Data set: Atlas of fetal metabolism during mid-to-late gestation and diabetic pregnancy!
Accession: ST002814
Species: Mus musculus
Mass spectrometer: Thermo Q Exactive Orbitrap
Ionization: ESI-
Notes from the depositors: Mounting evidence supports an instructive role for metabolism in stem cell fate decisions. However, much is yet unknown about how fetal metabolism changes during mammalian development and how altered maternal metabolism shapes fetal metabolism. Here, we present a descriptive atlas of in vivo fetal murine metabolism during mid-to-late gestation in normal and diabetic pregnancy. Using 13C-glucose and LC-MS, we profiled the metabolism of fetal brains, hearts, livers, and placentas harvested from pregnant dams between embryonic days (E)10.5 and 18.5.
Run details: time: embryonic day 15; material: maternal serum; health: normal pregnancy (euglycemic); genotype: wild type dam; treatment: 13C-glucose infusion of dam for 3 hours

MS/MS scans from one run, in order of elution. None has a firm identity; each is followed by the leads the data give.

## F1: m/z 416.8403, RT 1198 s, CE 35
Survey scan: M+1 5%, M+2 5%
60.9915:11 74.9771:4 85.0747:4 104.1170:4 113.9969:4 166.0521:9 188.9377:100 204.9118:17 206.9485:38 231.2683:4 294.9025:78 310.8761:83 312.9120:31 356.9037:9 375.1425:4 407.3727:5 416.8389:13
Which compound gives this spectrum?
Reads as inorganic or metal-containing ion.

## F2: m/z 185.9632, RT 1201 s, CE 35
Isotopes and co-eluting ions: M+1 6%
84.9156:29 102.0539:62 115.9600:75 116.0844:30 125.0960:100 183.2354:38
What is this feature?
Reads as inorganic or metal-containing ion. This scan alone may not settle the call.

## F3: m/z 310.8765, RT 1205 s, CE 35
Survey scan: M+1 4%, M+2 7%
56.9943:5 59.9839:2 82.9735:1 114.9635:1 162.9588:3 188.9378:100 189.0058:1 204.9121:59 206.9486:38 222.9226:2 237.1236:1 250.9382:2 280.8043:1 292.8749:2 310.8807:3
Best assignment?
Reads as inorganic or metal-containing ion.

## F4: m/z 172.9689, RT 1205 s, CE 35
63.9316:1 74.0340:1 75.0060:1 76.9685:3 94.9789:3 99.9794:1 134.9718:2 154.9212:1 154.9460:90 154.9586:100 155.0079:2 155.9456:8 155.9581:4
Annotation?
Reads as inorganic or metal-containing ion. The spectrum may be mixed.

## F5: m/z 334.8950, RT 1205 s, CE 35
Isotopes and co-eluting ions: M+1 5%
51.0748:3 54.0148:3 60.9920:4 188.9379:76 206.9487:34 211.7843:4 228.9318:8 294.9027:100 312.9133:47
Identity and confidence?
Reads as inorganic or metal-containing ion.

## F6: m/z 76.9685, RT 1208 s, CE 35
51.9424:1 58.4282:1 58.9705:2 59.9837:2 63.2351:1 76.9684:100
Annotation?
Reads as inorganic or metal-containing ion. This scan alone may not settle the call.

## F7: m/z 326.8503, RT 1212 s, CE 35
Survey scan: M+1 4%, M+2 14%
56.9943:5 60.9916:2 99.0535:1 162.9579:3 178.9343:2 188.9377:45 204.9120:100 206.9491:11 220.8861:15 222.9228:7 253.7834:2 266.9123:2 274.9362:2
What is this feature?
Reads as inorganic or metal-containing ion.

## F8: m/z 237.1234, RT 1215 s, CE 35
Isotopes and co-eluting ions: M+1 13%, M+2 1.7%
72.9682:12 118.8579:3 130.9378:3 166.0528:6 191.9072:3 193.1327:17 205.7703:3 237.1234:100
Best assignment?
Tentative composition C12H17N2O3-. This scan alone may not settle the call.

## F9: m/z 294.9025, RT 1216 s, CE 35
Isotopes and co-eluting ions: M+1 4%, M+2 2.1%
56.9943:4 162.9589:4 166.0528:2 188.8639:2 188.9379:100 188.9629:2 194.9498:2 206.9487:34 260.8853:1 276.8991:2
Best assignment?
Reads as inorganic or metal-containing ion.

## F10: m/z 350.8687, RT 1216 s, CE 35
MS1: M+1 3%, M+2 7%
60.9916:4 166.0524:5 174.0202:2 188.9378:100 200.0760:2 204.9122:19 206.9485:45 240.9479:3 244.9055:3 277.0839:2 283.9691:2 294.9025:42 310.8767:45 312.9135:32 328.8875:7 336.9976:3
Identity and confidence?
Reads as inorganic or metal-containing ion.

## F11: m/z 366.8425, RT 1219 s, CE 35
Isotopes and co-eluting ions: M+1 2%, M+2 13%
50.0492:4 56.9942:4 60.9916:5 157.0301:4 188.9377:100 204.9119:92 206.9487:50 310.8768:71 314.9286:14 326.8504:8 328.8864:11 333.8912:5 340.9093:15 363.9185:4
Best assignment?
Reads as inorganic or metal-containing ion.

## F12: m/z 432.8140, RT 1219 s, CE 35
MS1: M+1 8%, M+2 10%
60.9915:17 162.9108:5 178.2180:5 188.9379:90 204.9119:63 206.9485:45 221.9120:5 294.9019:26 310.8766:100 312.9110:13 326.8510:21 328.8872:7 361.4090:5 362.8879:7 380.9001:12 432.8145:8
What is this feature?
Reads as inorganic or metal-containing ion.

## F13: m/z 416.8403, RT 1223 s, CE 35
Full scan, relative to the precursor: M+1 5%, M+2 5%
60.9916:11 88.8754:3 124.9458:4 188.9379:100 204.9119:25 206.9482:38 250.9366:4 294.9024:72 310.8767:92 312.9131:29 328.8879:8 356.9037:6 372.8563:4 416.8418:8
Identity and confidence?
Reads as inorganic or metal-containing ion.

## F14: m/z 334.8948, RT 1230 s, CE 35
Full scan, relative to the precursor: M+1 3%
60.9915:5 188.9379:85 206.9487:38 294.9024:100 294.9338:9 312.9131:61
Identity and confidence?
Reads as inorganic or metal-containing ion.

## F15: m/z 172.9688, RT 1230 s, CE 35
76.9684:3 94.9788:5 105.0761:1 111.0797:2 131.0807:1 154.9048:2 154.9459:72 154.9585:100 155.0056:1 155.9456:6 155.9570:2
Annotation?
Reads as inorganic or metal-containing ion. The spectrum may be mixed.

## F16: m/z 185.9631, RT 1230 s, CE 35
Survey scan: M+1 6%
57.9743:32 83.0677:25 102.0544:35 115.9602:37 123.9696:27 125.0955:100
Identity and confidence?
Reads as inorganic or metal-containing ion. This scan alone may not settle the call.

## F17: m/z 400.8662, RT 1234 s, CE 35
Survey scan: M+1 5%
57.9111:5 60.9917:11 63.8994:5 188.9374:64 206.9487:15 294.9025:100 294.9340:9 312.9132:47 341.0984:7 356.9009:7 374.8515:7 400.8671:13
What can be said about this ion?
Reads as inorganic or metal-containing ion.

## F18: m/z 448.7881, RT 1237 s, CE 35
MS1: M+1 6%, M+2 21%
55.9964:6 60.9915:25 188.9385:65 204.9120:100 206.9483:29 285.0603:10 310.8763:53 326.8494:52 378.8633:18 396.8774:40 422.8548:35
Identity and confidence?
Reads as inorganic or metal-containing ion.

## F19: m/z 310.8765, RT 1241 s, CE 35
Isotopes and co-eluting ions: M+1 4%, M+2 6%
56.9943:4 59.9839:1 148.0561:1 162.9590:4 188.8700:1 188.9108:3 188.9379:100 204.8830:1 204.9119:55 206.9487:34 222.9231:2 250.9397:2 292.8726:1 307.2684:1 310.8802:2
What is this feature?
Reads as inorganic or metal-containing ion.
